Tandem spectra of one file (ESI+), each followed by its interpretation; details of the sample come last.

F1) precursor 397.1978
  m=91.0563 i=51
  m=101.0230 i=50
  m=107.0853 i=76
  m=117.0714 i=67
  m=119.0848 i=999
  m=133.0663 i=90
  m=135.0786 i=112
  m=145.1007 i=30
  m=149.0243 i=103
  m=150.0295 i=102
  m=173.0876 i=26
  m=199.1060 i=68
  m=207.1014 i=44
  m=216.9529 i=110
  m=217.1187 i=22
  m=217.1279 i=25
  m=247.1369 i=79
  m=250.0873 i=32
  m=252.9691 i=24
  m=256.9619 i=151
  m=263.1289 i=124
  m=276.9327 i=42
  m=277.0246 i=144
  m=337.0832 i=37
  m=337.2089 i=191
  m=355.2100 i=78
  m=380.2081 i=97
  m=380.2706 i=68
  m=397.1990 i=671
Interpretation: Ion C24H29O5+, likely [M+H]+ of C24H28O5; structure open. This scan alone may not settle the call. Confidence 0.72. It comes off at 59 s.

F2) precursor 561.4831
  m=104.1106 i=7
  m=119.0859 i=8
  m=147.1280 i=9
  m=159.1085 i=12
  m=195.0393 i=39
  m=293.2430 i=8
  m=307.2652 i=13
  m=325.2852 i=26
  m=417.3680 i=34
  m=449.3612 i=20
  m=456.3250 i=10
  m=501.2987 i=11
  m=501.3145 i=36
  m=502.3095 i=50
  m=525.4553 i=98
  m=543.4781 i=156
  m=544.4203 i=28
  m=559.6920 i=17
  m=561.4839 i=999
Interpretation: Mass differences fit H2O to 543.4781. Small ions: 119.0859 C9H11+. It comes off at 177 s.

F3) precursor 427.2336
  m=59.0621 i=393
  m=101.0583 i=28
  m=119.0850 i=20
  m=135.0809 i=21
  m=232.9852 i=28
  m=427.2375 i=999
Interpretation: Small ions: 135.0809 C9H11O+, 119.0850 C9H11+. It comes off at 69 s.

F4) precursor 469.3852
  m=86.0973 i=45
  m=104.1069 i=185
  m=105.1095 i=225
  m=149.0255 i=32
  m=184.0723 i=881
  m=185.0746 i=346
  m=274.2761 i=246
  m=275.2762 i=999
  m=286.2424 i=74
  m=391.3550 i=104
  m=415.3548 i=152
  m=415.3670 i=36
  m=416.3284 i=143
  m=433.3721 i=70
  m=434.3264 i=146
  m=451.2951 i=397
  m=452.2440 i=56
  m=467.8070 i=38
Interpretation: Mass differences fit 3 H2O to 415.3548. Small ions: 104.1069 C5H14NO+. Possible markers: 104.1069 (choline). It comes off at 70 s.

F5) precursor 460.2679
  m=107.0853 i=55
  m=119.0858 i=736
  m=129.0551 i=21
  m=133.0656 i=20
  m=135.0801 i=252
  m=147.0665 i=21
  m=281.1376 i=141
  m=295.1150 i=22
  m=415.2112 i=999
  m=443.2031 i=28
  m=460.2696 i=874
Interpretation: Assigned ions: 415.2112 C24H31O6+, 281.1376 C15H21O5+, 135.0801 C9H11O+, 119.0858 C9H11+, 107.0853 C8H11+. Tentative composition C26H38NO6+. Confidence 0.59. It comes off at 48 s.

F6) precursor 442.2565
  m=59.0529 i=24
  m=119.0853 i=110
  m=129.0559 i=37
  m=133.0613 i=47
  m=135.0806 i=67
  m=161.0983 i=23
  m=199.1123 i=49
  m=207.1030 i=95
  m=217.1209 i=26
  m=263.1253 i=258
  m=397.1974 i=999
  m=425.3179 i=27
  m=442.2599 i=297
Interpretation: Tentative composition C26H36NO5+. Another ion of the same compound would help confirm this. It comes off at 74 s.

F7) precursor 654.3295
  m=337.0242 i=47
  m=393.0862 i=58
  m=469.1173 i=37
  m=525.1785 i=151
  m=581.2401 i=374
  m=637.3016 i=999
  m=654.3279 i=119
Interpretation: Assigned ions: 581.2401 C29H43O8P2+, 525.1785 C25H35O8P2+, 393.0862 C15H23O8P2+, 337.0242 C11H15O8P2+. Tentative composition C33H54NO8P2+. It comes off at 159 s.

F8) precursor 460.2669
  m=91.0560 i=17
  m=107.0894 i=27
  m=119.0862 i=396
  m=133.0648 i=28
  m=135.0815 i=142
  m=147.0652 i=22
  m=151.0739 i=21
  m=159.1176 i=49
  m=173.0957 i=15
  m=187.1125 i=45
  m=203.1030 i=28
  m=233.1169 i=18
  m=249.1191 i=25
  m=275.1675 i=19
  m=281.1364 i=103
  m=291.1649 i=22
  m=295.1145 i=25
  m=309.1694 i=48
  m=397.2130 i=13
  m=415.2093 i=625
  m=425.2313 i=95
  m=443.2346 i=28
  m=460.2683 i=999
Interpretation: Mass differences fit H2O + NH3 to 425.2313. Tentative composition C26H38NO6+. This scan alone may not settle the call. It comes off at 67 s.

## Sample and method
Species: Homo sapiens
Study design: Serum from breast cancer patients was profiled by untargeted metabolomics and lipidomics before and after 3 months of aromatase inhibitor therapy. Half of the patients stopped treatment within 6 months because of arthralgia; the other half stayed on therapy for at least 24 months without significant arthralgia. The aim is to find the effects of therapy and profile changes linked to symptoms.
Method: positive mode
Clinical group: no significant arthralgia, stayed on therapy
Time: 3 months
Treatment: aromatase inhibitor therapy
Material: serum
Title: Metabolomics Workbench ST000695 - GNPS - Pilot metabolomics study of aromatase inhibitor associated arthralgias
